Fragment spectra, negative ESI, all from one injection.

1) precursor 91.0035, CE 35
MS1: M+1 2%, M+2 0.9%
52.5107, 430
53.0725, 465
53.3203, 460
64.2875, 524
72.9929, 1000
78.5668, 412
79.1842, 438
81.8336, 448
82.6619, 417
Ion formula probably C2H3O4-. A better scan would help confirm this. Some main peaks are unassigned, so the spectrum may be mixed. Retention time: 131 s.

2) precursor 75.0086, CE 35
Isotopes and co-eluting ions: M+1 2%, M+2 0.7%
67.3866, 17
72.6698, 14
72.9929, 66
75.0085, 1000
Composition C2H3O3-; not identified further. A better scan would help confirm this. Retention time: 110 s.

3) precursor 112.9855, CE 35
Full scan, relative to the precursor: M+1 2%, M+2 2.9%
68.9955, 1000 (CF3- loss of CO2)
69.0343, 57
84.9904, 65 (CF3O- loss of CO)
Likely Trifluoroacetic acid, O=C(O)C(F)(F)F (C2HF3O2, [M-H]-). Retention time: 132 s.
Possible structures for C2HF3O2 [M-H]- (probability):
- Trifluoroacetic acid, O=C(O)C(F)(F)F 0.81
- other 0.19

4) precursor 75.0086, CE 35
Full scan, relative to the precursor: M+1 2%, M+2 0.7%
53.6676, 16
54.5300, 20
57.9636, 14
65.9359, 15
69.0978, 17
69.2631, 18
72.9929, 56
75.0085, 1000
Ion formula probably C2H3O3-. Retention time: 126 s.

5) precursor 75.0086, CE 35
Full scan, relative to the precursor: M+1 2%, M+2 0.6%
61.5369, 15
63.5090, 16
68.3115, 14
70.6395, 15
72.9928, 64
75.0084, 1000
Composition C2H3O3-; not identified further. A better scan would help confirm this. Retention time: 115 s.

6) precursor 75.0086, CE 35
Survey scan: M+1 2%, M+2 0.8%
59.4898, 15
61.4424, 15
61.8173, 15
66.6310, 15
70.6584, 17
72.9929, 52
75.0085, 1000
Composition C2H3O3-; not identified further. A better scan would help confirm this. Retention time: 121 s.

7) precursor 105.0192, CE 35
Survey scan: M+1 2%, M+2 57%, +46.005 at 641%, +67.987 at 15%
58.0646, 152
59.0136, 416 (C2H3O2- loss of CH2O2)
61.0233, 123
75.0085, 692 (C2H3O3- loss of CH2O)
84.0998, 137
84.9635, 133
93.0224, 134
97.0570, 143
98.0198, 134
105.0191, 1000 (C3H5O4- (precursor))
Ion formula probably C3H5O4-. Retention time: 118 s.

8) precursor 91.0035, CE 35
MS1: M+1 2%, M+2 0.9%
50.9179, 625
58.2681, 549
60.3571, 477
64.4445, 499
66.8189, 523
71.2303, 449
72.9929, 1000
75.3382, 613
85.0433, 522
Ion formula probably C2H3O4-. A better scan would help confirm this. Some main peaks are unassigned, so the spectrum may be mixed. Retention time: 120 s.

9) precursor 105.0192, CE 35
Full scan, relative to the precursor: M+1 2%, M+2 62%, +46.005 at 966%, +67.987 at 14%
50.7820, 138
54.1419, 134
59.0135, 257 (C2H3O2- loss of CH2O2)
75.0085, 801 (C2H3O3- loss of CH2O)
92.1920, 156
105.0190, 1000 (C3H5O4- (precursor))
Composition C3H5O4-; not identified further. Retention time: 123 s.

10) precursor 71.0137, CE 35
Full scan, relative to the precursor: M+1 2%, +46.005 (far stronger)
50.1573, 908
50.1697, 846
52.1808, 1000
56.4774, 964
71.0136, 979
Composition C3H3O2-; not identified further. This ion alone may not settle the call. Some main peaks are unassigned, so the spectrum may be mixed. Retention time: 133 s.

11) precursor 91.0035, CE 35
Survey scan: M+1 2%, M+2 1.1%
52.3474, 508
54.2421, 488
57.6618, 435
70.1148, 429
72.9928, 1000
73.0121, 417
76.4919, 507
Ion formula probably C2H3O4-. A better scan would help confirm this. Some main peaks are unassigned, so the spectrum may be mixed. Retention time: 134 s.

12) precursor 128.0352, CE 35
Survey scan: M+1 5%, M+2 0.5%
82.0295, 21 (C4H4NO- loss of CH2O2)
84.0452, 20 (C4H6NO- loss of CO2)
128.0350, 1000 (C5H6NO3- (precursor))
Composition C5H6NO3-; not identified further. Retention time: 120 s.

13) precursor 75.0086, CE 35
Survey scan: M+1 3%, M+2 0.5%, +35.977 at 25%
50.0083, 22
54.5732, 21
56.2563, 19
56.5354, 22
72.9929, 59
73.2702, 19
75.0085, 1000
Composition C2H3O3-; not identified further. A better scan would help confirm this. Retention time: 104 s.

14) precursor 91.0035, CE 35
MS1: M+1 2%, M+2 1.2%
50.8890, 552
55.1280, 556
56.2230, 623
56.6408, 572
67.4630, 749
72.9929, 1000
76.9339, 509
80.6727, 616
Composition C2H3O4-; not identified further. A better scan would help confirm this. Some main peaks are unassigned, so the spectrum may be mixed. Retention time: 110 s.

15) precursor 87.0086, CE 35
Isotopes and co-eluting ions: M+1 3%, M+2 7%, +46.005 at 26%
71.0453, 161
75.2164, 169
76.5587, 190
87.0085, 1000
Ion formula probably C3H3O3-. A better scan would help confirm this. Retention time: 130 s.

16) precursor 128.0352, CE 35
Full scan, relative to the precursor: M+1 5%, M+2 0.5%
82.0295, 20 (C4H4NO- loss of CH2O2)
84.0452, 23 (C4H6NO- loss of CO2)
128.0350, 1000 (C5H6NO3- (precursor))
Composition C5H6NO3-; not identified further. Retention time: 125 s.

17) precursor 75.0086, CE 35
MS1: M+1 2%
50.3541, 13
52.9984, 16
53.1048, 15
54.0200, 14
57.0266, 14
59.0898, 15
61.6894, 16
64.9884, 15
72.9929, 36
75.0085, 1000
Composition C2H3O3-; not identified further. A better scan would help confirm this. Retention time: 131 s.

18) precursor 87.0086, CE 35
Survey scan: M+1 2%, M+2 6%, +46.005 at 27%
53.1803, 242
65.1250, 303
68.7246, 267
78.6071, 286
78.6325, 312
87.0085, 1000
Ion formula probably C3H3O3-. A better scan would help confirm this. Some main peaks are unassigned, so the spectrum may be mixed. Retention time: 124 s.

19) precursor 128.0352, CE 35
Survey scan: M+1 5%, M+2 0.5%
82.0296, 20 (C4H4NO- loss of CH2O2)
84.0452, 21 (C4H6NO- loss of CO2)
128.0350, 1000 (C5H6NO3- (precursor))
Composition C5H6NO3-; not identified further. Likely class: Carboxylic acids and derivatives. Retention time: 115 s.

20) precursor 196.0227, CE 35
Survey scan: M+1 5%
128.0350, 1000 (C5H6NO3- loss of CHNaO2)
173.5340, 107
173.5437, 103
Composition C6H7NNaO5-; not identified further. Likely class: Carboxylic acids and derivatives. This ion alone may not settle the call. Retention time: 132 s.

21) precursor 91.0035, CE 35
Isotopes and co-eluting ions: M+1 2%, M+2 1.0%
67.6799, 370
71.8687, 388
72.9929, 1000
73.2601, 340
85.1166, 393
Ion formula probably C2H3O4-. A better scan would help confirm this. Some main peaks are unassigned, so the spectrum may be mixed. Retention time: 126 s.

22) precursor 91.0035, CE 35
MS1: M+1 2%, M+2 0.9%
56.4561, 450
72.9927, 1000 (C2HO3- loss of H2O)
76.9881, 435 (CHO4- loss of CH2)
78.8629, 399
80.2839, 502
Ion formula probably C2H3O4-. A better scan would help confirm this. Retention time: 115 s.
Possible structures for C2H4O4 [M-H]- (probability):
- 2,2-dihydroxyacetic Acid, O=C(O)C(O)O 0.10
- ethene-1,1,2,2-tetrol, OC(O)=C(O)O 0.05
- oxirane-2,2,3-triol, OC1OC1(O)O 0.03
- other 0.82

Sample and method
Sample origin: Homo sapiens
Acquired on: Thermo Fusion Tribrid Orbitrap
Preparation in this study: Biopsies (~5 mg) homogenised in 80% methanol, centrifuged, dried, reconstituted in 15% acetonitrile; reversed-phase UPLC CSH C18 on Orbitrap Fusion Tribrid, untargeted LC-MS.
Study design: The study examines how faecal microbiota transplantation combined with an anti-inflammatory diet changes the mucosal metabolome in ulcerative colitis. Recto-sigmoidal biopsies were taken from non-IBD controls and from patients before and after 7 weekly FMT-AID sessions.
Material: colon biopsy
Clinical group: ulcerative colitis
Treatment: before FMT-AID
This injection: factor: Pre-FMT
Project: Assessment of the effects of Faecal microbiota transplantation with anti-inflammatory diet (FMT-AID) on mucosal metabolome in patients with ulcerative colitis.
